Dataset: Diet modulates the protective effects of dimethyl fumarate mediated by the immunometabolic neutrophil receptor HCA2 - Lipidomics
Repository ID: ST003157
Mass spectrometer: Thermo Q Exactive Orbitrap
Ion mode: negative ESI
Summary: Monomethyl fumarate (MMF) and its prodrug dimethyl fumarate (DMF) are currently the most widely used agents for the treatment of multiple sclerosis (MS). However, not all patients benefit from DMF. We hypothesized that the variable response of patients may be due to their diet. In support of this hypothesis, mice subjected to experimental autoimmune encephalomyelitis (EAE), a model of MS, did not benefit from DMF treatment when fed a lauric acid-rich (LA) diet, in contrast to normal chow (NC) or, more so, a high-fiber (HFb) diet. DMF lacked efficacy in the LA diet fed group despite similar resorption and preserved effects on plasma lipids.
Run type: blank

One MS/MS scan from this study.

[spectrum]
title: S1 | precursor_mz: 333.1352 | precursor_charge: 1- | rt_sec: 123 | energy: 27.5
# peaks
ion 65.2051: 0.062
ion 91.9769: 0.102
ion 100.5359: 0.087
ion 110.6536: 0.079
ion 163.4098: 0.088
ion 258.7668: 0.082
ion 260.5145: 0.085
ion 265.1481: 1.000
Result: [M-H+HCOONa]- of C12H26O4S; probably Dodecyl sulfate, CCCCCCCCCCCCOS(=O)(=O)O or a near isomer. Another ion of the same compound would help confirm this. Confidence 0.85.
